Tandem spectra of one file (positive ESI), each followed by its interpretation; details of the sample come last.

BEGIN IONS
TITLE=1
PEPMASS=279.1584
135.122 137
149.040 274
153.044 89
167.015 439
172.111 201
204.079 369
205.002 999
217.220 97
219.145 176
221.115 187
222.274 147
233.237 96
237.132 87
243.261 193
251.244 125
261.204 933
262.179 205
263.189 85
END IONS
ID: Ion formula C16H23O4+; adduct and structure open. This scan alone may not settle the call. Some main peaks are unassigned, so the spectrum may be mixed. RT = 4601 s

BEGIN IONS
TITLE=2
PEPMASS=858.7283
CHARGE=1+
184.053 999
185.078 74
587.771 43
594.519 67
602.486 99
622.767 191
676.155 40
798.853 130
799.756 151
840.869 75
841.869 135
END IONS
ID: Tentative composition C50H101NO7P+. This ion alone may not settle the call. RT = 4604 s

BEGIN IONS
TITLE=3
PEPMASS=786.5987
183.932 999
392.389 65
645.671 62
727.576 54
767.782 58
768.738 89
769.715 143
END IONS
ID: Tentative composition C44H85NO8P+. Some main peaks are unassigned, so the spectrum may be mixed. RT = 4611 s

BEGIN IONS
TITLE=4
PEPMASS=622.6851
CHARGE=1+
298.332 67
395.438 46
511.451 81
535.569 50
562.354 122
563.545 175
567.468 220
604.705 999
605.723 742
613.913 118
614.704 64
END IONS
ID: Reads as inorganic or metal-containing ion. RT = 4613 s

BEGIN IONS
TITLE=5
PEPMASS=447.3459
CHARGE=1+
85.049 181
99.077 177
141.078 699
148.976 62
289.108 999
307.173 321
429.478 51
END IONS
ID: Tentative composition C28H47O4+. This scan alone may not settle the call. Some main peaks are unassigned, so the spectrum may be mixed. RT = 4617 s

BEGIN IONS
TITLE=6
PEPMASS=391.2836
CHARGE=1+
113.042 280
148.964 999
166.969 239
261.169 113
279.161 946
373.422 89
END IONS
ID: Tentative composition C24H39O4+. This scan alone may not settle the call. Some main peaks are unassigned, so the spectrum may be mixed. RT = 4618 s

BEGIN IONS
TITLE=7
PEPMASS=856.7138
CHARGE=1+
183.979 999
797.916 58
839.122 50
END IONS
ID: A weak lead: PC O-42:2, C50H98NO7P, [M+H]+. This scan alone may not settle the call. RT = 4620 s

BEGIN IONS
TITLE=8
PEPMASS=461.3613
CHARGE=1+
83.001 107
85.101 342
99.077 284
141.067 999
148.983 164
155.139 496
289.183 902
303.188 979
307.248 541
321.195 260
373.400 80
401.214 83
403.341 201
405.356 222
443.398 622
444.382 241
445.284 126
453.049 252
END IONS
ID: Tentative composition C29H49O4+. This scan alone may not settle the call. Some main peaks are unassigned, so the spectrum may be mixed. RT = 4625 s

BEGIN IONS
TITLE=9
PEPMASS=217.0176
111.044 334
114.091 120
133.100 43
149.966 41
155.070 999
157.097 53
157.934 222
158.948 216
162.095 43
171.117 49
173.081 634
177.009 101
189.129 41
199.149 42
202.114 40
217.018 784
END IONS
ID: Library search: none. No confident formula. Fragments with one fitting formula: 111.044 C6H7O2+. RT = 4628 s

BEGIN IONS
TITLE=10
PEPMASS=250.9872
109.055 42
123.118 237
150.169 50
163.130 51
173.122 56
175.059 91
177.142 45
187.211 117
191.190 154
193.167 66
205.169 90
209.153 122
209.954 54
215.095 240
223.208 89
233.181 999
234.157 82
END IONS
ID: Reads as inorganic or metal-containing ion. This scan alone may not settle the call. RT = 4634 s

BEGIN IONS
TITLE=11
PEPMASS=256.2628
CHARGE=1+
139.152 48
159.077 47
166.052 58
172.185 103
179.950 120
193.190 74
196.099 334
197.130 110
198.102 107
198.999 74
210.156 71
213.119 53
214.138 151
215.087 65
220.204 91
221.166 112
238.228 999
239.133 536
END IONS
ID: Tentative composition C16H34NO+. RT = 4636 s

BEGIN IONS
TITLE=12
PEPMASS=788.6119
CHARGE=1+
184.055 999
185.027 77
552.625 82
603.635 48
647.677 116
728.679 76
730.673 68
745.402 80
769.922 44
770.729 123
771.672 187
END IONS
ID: Tentative composition C44H87NO8P+. This scan alone may not settle the call. Some main peaks are unassigned, so the spectrum may be mixed. RT = 4637 s

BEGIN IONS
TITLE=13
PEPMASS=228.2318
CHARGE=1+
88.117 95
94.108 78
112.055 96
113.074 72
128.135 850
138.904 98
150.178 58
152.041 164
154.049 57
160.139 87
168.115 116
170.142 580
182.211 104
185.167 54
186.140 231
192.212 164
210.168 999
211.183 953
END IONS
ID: Ion formula C14H30NO+; adduct and structure open. This scan alone may not settle the call. Some main peaks are unassigned, so the spectrum may be mixed. RT = 4647 s

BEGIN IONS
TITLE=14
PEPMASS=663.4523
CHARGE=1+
439.203 140 C26H32O4P+
495.265 999 C30H40O4P+
551.328 697 C34H48O4P+
607.390 205 C38H56O4P+ loss of C4H8
END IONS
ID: [M+H]+ of C42H63O4P; best candidate, uncertain: Tris(2,4-di-tert-butylphenyl)phosphate, CC(C)(C)c1ccc(OP(=O)(Oc2ccc(C(C)(C)C)cc2C(C)(C)C)Oc2ccc(C(C)(C)C)cc2C(C)(C)C)c(C(C)(C)C)c1. Class: Organic phosphoric acids and derivatives. RT = 4650 s.
Possible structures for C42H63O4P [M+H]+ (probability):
  Tris(2,4-di-tert-butylphenyl)phosphate, CC(C)(C)c1ccc(OP(=O)(Oc2ccc(C(C)(C)C)cc2C(C)(C)C)Oc2ccc(C(C)(C)C)cc2C(C)(C)C)c(C(C)(C)C)c1 (0.54)
  tris(3,5-ditert-butylphenyl) phosphate, CC(C)(C)c1cc(OP(=O)(Oc2cc(C(C)(C)C)cc(C(C)(C)C)c2)Oc2cc(C(C)(C)C)cc(C(C)(C)C)c2)cc(C(C)(C)C)c1 (0.04)
  not listed (0.42)

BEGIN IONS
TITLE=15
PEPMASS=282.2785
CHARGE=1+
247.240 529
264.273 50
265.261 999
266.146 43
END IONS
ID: Tentative composition C18H36NO+. Some main peaks are unassigned, so the spectrum may be mixed. RT = 4653 s

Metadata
Organism: Homo sapiens
Instrument: LTQ Orbitrap Velos
Run details: treatment: icMERS-CoV infection; time: 0 hours; material: Calu-3 2B4 cells; method: lipidomics, positive mode
Dataset: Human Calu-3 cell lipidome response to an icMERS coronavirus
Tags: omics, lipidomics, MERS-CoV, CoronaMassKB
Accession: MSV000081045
